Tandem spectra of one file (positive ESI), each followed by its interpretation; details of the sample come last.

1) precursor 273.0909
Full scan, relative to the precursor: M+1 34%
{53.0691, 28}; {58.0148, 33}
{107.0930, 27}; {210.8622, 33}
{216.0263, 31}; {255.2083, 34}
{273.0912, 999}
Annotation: Best ion formula, uncertain: C19H13O2+. This scan alone may not settle the call. tR 3.3 min. Collision energy 23.

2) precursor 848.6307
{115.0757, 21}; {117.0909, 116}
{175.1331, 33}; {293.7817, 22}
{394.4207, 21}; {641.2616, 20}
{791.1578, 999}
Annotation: Best ion formula, uncertain: C42H90NO15+. Some main peaks are unassigned, so the spectrum may be mixed. The spectrum may be mixed. tR 3.3 min. Collision energy 23.

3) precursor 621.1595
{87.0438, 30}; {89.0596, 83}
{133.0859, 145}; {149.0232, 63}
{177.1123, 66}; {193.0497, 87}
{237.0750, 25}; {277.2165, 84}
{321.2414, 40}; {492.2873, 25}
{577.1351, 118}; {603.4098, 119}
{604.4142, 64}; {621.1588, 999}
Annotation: Unassigned. The spectrum may be mixed. tR 3.3 min. Collision energy 23.

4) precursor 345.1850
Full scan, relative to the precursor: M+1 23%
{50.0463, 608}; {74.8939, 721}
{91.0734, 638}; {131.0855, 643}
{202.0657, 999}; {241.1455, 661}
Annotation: Ion formula C24H25O2+; adduct and structure open. This scan alone may not settle the call. Some main peaks are unassigned, so the spectrum may be mixed. tR 3.3 min. Collision energy 23.

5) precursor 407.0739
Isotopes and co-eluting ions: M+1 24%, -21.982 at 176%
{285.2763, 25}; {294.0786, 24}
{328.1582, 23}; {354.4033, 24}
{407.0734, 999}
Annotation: Best ion formula, uncertain: C20H16NaO8+. This ion alone may not settle the call. tR 3.3 min. Collision energy 23.

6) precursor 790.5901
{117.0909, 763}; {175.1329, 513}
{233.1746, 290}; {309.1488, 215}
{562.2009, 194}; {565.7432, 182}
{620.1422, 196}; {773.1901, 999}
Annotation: Best ion formula, uncertain: C39H84NO14+. This scan alone may not settle the call. Confidence 0.81. The spectrum may be mixed. tR 3.3 min. Collision energy 23.
Annotated peaks: m/z 309.1488 C20H21O3+; m/z 233.1746 C12H25O4+; m/z 175.1329 C9H19O3+; m/z 117.0909 C6H13O2+

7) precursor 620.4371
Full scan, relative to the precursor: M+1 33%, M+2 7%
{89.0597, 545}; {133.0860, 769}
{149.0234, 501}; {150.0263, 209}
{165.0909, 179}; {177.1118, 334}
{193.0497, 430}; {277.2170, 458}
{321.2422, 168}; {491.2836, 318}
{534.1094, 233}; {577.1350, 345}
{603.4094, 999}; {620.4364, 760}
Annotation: Tentatively Igepal CA, CC(C)(C)CC(C)(C)c1ccc(OCCOCCOCCOCCOCCOCCOCCOCCOCCO)cc1 (C32H58O10, [M+NH4]+). Confidence 0.63. tR 3.3 min. Collision energy 23.
Annotated peaks: m/z 620.4364 precursor; m/z 603.4094 C32H59O10+ (NH3 lost); m/z 491.2836 C24H43O10+; m/z 321.2422 C20H33O3+; m/z 277.2170 C18H29O2+; m/z 193.0497 C10H9O4+; m/z 177.1118 C8H17O4+; m/z 165.0909 C10H13O2+; m/z 149.0234 C8H5O3+; m/z 133.0860 C6H13O3+; m/z 89.0597 C4H9O2+
Structure candidates for C32H58O10 [M+NH4]+, most likely first: Igepal CA, CC(C)(C)CC(C)(C)c1ccc(OCCOCCOCCOCCOCCOCCOCCOCCOCCO)cc1 (0.63); CCCCCCCCc1ccc(OCCOCCOCCOCCOCCOCCOCCOCCOCCO)cc1 (0.06); other (0.31)

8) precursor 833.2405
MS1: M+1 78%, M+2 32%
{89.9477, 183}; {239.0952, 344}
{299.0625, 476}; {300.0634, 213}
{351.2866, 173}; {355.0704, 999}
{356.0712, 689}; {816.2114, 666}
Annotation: Likely siloxane background ion. Confidence 0.95. tR 3.3 min. Collision energy 23.

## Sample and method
Organism: Homo sapiens
Instrument: Thermo Orbitrap Exploris 240
Sample: strain: HFF-hTERT fibroblasts; treatment: mock infection; material: cultured fibroblast cells; time: 48 hours post infection; chromatography: Reversed phase; Phenomenex Kinetex C18 (100 x 2.1mm,2.6um); sample source: Primary human fibroblast cells (HFF)
Title: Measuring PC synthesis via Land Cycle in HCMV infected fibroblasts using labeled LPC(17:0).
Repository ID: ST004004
